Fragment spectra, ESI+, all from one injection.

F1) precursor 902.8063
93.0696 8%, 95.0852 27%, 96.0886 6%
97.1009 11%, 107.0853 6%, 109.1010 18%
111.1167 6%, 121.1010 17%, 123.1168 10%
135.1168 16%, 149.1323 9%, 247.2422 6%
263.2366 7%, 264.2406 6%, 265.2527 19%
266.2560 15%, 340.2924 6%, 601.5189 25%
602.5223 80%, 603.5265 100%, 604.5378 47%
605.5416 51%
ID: Small ions: 149.1323 C11H17+, 135.1168 C10H15+, 123.1168 C9H15+, 121.1010 C9H13+, 109.1010 C8H13+, 97.1009 C7H13+, 95.0852 C7H11+, 93.0696 C7H9+. No formula scored well. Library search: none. Observed at 4291 s.

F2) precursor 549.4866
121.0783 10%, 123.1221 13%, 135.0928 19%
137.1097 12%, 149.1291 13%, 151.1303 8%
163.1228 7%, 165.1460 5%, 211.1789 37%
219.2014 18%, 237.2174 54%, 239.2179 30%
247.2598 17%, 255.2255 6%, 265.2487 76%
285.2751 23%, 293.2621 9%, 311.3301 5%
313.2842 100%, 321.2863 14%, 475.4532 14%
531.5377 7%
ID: Tentative composition C35H65O4+. Observed at 4284 s.

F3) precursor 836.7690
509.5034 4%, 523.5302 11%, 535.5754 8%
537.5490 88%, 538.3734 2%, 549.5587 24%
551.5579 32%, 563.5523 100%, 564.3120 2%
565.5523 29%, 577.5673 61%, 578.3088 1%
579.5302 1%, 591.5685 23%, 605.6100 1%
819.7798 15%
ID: Composition C52H102NO6+; not identified further. A better scan would help confirm this. Observed at 4302 s.

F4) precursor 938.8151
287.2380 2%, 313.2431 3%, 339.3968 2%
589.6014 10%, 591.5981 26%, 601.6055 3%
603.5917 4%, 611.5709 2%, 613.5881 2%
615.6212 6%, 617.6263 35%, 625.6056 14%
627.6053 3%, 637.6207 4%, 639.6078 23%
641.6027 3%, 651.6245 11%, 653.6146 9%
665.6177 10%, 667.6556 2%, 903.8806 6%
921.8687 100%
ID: Tentative composition C60H108NO6+. Observed at 4299 s.

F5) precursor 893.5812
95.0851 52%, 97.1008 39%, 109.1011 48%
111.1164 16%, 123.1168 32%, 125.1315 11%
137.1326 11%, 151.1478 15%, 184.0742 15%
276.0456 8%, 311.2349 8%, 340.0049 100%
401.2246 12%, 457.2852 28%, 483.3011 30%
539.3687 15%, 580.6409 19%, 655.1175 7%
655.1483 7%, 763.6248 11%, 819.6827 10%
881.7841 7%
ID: Small ions: 151.1478 C11H19+, 137.1326 C10H17+, 123.1168 C9H15+, 111.1164 C8H15+, 109.1011 C8H13+, 97.1008 C7H13+, 95.0851 C7H11+. No formula scored well. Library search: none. Observed at 4284 s.

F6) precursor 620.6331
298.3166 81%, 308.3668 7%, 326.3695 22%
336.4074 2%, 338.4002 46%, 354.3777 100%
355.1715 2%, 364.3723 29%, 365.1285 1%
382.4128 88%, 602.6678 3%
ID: Composition C41H82NO2+; not identified further. A better scan would help confirm this. Some main peaks are unassigned, so the spectrum may be mixed. Observed at 4296 s.

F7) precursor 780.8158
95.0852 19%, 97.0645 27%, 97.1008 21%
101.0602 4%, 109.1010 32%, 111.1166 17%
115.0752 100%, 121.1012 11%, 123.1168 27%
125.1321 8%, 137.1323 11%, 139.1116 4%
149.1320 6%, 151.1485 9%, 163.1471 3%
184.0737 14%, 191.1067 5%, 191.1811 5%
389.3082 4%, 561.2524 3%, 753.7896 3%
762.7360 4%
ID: Small ions: 137.1323 C10H17+, 123.1168 C9H15+, 121.1012 C9H13+, 115.0752 C6H11O2+, 111.1166 C8H15+, 109.1010 C8H13+, 97.1008 C7H13+, 95.0852 C7H11+. No formula scored well. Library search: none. Observed at 4282 s.

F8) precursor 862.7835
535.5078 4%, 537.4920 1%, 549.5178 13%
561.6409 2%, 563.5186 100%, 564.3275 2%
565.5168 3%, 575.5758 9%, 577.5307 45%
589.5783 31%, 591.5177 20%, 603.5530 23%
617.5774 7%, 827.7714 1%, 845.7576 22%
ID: Neutral losses: NH3 to 845.7576. Tentative composition C54H104NO6+. Observed at 4301 s.

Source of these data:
Sample origin: Homo sapiens
Mass spectrometer: LTQ Orbitrap Velos
Treatment: icMERS-CoV infection
Method: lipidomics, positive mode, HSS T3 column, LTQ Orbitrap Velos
Time: 24 h
Extract: MPLEx chloroform phase (lipids)
Material: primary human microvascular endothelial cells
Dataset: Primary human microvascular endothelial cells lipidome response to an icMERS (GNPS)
Keywords: omics, lipidomics, MERS-CoV
Accession: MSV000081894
